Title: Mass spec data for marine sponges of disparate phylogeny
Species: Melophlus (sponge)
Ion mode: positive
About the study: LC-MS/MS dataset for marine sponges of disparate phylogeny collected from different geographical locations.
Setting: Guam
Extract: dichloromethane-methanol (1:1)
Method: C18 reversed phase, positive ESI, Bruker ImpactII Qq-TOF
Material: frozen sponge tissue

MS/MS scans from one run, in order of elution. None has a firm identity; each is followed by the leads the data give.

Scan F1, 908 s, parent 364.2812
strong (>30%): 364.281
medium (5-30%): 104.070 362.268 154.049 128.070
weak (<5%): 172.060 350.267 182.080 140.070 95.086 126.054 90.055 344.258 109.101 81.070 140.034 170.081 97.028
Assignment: Ion formula C20H39NNaO3+; adduct and structure open. This ion alone may not settle the call.

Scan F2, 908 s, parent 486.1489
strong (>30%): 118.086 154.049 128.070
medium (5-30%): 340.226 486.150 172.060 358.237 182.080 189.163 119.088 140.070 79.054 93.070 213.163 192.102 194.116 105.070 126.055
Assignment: Tentative formulas, best first: C23H24N3O9+, score 0.50. The first would be C23H23N3O9 as [M+H]+. If C23H24N3O9+: peaks explained: 194.116 C11H16NO2+, 192.102 C11H14NO2+, 182.080 C9H12NO3+, 172.060 C7H10NO4+, 154.049 C7H8NO3+, 140.070 C7H10NO2+, 128.070 C6H10NO2+, 126.055 C6H8NO2+, 118.086 C5H12NO2+, 105.070 C8H9+, 93.070 C7H9+, 79.054 C6H7+.

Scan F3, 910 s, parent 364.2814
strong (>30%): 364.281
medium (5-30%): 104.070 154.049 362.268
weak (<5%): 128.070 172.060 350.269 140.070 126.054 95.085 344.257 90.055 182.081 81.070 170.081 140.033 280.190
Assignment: Ion formula probably C20H39NNaO3+. This ion alone may not settle the call.

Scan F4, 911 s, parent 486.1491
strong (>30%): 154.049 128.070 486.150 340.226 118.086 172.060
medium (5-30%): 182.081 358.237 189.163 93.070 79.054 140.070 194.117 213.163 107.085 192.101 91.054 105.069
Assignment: Small ions: 118.086 C5H12NO2+, 107.085 C8H11+, 105.069 C8H9+, 93.070 C7H9+, 91.054 C7H7+, 79.054 C6H7+.

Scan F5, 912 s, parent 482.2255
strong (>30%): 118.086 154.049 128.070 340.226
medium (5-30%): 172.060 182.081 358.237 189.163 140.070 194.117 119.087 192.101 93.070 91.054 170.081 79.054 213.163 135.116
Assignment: Small ions: 135.116 C10H15+, 118.086 C5H12NO2+, 93.070 C7H9+, 91.054 C7H7+, 79.054 C6H7+.

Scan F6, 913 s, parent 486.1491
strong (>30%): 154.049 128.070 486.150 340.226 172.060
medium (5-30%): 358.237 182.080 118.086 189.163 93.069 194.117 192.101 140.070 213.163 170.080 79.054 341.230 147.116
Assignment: Small ions: 147.116 C11H15+, 118.086 C5H12NO2+, 93.069 C7H9+, 79.054 C6H7+.

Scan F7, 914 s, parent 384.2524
strong (>30%): 104.070 [C4H10NO2+]
medium (5-30%): 368.315 384.253 [precursor] 128.070 [C6H10NO2+] 154.049 [C7H8NO3+] 118.086 [C5H12NO2+] 342.300 366.242 [C24H32NO2+ (loss of H2O)] 382.330 172.060 382.294 140.070 [C7H10NO2+] 105.072 324.253
weak (<5%): 119.085 [C9H11+] 135.116 [C10H15+] 95.085 215.179
Assignment: Ion formula probably C24H34NO3+. This spectrum alone may not be enough to confirm it. Estimated probability 0.65.

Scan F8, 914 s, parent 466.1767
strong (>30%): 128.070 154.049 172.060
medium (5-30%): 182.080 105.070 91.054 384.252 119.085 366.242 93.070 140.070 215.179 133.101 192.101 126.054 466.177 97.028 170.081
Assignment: Tentative formulas, best first: C22H26F2N3O6+, score 0.14. Small ions: 133.101 C10H13+, 119.085 C9H11+, 105.070 C8H9+, 97.028 C5H5O2+, 93.070 C7H9+, 91.054 C7H7+.

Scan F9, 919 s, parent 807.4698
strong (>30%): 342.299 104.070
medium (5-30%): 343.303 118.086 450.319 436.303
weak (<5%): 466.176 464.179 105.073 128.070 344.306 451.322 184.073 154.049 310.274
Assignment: Small ions: 118.086 C5H12NO2+, 104.070 C4H10NO2+.

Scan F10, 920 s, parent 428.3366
strong (>30%): 368.315 [C22H42NO3+ (loss of C2H4O2)] 104.070 [C4H10NO2+]
medium (5-30%): 90.055 [C3H8NO2+] 369.319 366.300 [C22H40NO3+ (loss of C2H6O2)] 428.337 [precursor] 265.252 [C18H33O+] 386.324 [C22H44NO4+ (loss of C2H2O)] 118.086 [C5H12NO2+] 95.085 [C7H11+]
weak (<5%): 367.303 350.305 [C22H40NO2+ (loss of C2H6O3)] 109.101 [C8H13+] 97.101 135.116 83.085 121.101 279.267
Assignment: Ion formula probably C24H46NO5+. Estimated probability 0.72.

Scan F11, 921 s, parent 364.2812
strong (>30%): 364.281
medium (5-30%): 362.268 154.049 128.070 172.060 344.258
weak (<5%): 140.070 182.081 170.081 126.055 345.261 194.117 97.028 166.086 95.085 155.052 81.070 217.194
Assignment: Ion formula probably C20H39NNaO3+. This ion alone may not settle the call.

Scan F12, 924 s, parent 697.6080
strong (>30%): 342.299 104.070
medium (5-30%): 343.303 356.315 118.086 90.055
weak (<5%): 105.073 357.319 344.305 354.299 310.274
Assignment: Tentative formulas, best first: C41H81N2O6+, score 0.61. If C41H81N2O6+: fragments: 356.315 C21H42NO3+, 342.299 C20H40NO3+, 118.086 C5H12NO2+, 104.070 C4H10NO2+, 90.055 C3H8NO2+.

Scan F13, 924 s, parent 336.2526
strong (>30%): 336.253 [precursor]
medium (5-30%): 154.049 [C7H8NO3+] 140.070 [C7H10NO2+] 104.070 [C4H10NO2+] 126.054 [C6H8NO2+] 140.033 [C6H6NO3+] 172.060 128.071 [C6H10NO2+] 166.086 [C9H12NO2+] 114.054 [C5H8NO2+] 318.242 [C20H32NO2+ (loss of H2O)] 152.071 [C8H10NO2+]
weak (<5%): 109.100 [C8H13+]
Assignment: Ion C20H34NO3+, likely [M+H]+ of C20H33NO3; structure open. Estimated probability 0.82.

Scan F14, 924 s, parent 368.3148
strong (>30%): 118.086 [C5H12NO2+]
medium (5-30%): 368.315 [precursor] 366.288 104.070 [C4H10NO2+] 154.049 119.090
weak (<5%): 350.268 336.289 [C21H38NO2+ (loss of CH4O)] 365.285 90.054 128.070 172.061
Assignment: Ion C22H42NO3+, likely [M+H]+ of C22H41NO3; structure open. Class: Carboxylic acids and derivatives. Estimated probability 0.84.

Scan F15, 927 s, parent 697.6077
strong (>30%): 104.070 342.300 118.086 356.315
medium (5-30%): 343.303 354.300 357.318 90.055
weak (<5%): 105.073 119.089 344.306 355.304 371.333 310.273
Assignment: Tentative formulas, best first: C41H81N2O6+, score 0.44. Small ions: 118.086 C5H12NO2+, 104.070 C4H10NO2+, 90.055 C3H8NO2+.

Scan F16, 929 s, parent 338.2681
strong (>30%): 104.070 [C4H10NO2+] 338.268 [precursor]
medium (5-30%): 336.253 140.070 [C7H10NO2+] 166.086 [C9H12NO2+] 126.054 [C6H8NO2+]
weak (<5%): 128.070 [C6H10NO2+] 154.049 95.085 109.101 310.274 152.070
Assignment: [M+H]+ of C20H35NO3; a weak lead is CCCCCCCCCCCCCC(=O)c1c(O)c(C)n(C)c1O or something close to it. Estimated probability 0.60.
Structure candidates for C20H35NO3 [M+H]+, most likely first: CCCCCCCCCCCCCC(=O)c1c(O)c(C)n(C)c1O 10% | other 90%

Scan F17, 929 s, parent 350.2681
strong (>30%): 350.268 [precursor] 154.049 [C7H8NO3+]
medium (5-30%): 128.070 [C6H10NO2+] 172.060 140.070 [C7H10NO2+] 126.055 [C6H8NO2+] 332.257 [C21H34NO2+ (loss of H2O)]
weak (<5%): 182.080 [C9H12NO3+] 155.052 97.028 [C5H5O2+] 166.086 [C9H12NO2+] 152.070 [C8H10NO2+] 104.070 [C4H10NO2+] 113.023 [C5H5O3+] 333.261 170.080 [C8H12NO3+] 95.085 [C7H11+] 140.033 [C6H6NO3+]
Assignment: Ion C21H36NO3+, likely [M+H]+ of C21H35NO3; structure open. Estimated probability 0.77.

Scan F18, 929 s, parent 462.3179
strong (>30%): 462.318 [precursor]
medium (5-30%): 128.070 [C6H10NO2+] 154.049 [C7H8NO3+] 118.086 [C5H12NO2+] 172.060 [C7H10NO4+] 104.070 [C4H10NO2+]
weak (<5%): 182.080 [C9H12NO3+] 119.085 [C9H11+] 366.242 105.070 [C8H9+] 91.054 [C7H7+] 384.253 446.167 354.299 [C21H40NO3+] 414.321 [C23H44NO5+ (loss of C2HNa)] 215.178 [C16H23+] 402.297 [C23H41NNaO3+ (loss of C2H4O2)] 133.100 [C10H13+]
Assignment: Ion formula probably C25H45NNaO5+. This ion alone may not settle the call. Estimated probability 0.74.

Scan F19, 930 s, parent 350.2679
strong (>30%): 350.268 [precursor] 154.049 [C7H8NO3+]
medium (5-30%): 172.060 128.070 [C6H10NO2+] 140.070 [C7H10NO2+] 332.258 [C21H34NO2+ (loss of H2O)] 126.054 [C6H8NO2+]
weak (<5%): 182.080 [C9H12NO3+] 155.052 97.028 [C5H5O2+] 166.085 [C9H12NO2+] 113.023 [C5H5O3+] 170.080 152.070 110.060 95.085 86.060 173.063
Assignment: Ion C21H36NO3+, likely [M+H]+ of C21H35NO3; structure open. Estimated probability 0.77.

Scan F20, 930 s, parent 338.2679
strong (>30%): 338.268 [precursor] 104.070 [C4H10NO2+]
medium (5-30%): 140.070 [C7H10NO2+] 336.252 166.085 [C9H12NO2+]
weak (<5%): 128.070 [C6H10NO2+] 126.054 [C6H8NO2+] 95.085 [C7H11+] 154.049 [C7H8NO3+] 109.101 [C8H13+] 81.070 [C6H9+] 152.070 [C8H10NO2+] 110.060 154.086 124.075 112.075 97.028 310.273
Assignment: [M+H]+ of C20H35NO3; a weak lead is CCCCCCCCCCCCCC(=O)c1c(O)c(C)n(C)c1O or something close to it. Estimated probability 0.69.
Structure candidates for C20H35NO3 [M+H]+, most likely first: CCCCCCCCCCCCCC(=O)c1c(O)c(C)n(C)c1O 49% | 3-(1-hydroxypentadecylidene)-1-methylpyrrolidine-2,4-dione, CCCCCCCCCCCCCCC(O)=C1C(=O)CN(C)C1=O 6% | other 45%

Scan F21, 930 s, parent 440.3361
strong (>30%): 118.086 [C5H12NO2+] 380.315 [C23H42NO3+ (loss of C2H4O2)]
medium (5-30%): 348.288 [C22H38NO2+ (loss of C3H8O3)] 381.318 104.070 [C4H10NO2+] 440.337 [precursor] 263.236 [C18H31O+] 95.085 [C7H11+] 349.292 119.088 437.306 398.325 [C23H44NO4+ (loss of C2H2O)] 81.070 [C6H9+]
weak (<5%): 109.101 [C8H13+] 116.070 [C5H10NO2+] 154.049 382.325 264.240
Assignment: Ion formula probably C25H46NO5+. Estimated probability 0.75.

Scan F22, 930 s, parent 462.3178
strong (>30%): 462.318 [precursor]
medium (5-30%): 128.070 [C6H10NO2+] 154.049 [C7H8NO3+] 172.059 [C7H10NO4+]
weak (<5%): 118.086 [C5H12NO2+] 104.070 [C4H10NO2+] 402.297 [C23H41NNaO3+ (loss of C2H4O2)] 182.080 [C9H12NO3+] 91.054 [C7H7+] 384.253 366.242 105.070 [C8H9+] 140.070 [C7H10NO2+] 119.086 [C9H11+] 215.178 [C16H23+] 446.168 93.070 [C7H9+] 133.100 [C10H13+]
Assignment: Ion formula probably C25H45NNaO5+. This ion alone may not settle the call. Estimated probability 0.74.

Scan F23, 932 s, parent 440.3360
strong (>30%): 380.315 [C23H42NO3+ (loss of C2H4O2)] 118.086 [C5H12NO2+] 104.070 [C4H10NO2+]
medium (5-30%): 348.289 [C22H38NO2+ (loss of C3H8O3)] 381.318 440.336 [precursor] 263.236 [C18H31O+] 95.085 [C7H11+] 349.292 154.049 [C7H8NO3+] 81.070 [C6H9+] 109.101 [C8H13+] 398.326 [C23H44NO4+ (loss of C2H2O)]
weak (<5%): 128.070 [C6H10NO2+] 119.088 382.324 277.252 116.070
Assignment: Ion formula probably C25H46NO5+. Estimated probability 0.75.

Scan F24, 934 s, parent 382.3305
strong (>30%): 104.070 [C4H10NO2+] 90.055 [C3H8NO2+] 382.330 [precursor] 118.086 [C5H12NO2+]
medium (5-30%): 154.049 380.315 364.284 172.059 95.085 [C7H11+] 128.070 [C6H10NO2+] 140.034
weak (<5%): 380.279 140.070 [C7H10NO2+] 105.073 81.070 109.101 83.085 121.100
Assignment: A weak lead: FA 20:1 amide of alanine, C23H43NO3, [M+H]+. Estimated probability 0.92.

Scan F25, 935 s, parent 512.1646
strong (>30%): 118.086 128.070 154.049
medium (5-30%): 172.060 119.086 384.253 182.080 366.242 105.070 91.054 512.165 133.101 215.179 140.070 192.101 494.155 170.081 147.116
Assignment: Tentative formulas, best first: C25H26N3O9+, score 0.39. Small ions: 170.081 C8H12NO3+, 147.116 C11H15+, 140.070 C7H10NO2+, 133.101 C10H13+, 118.086 C5H12NO2+, 105.070 C8H9+, 91.054 C7H7+.
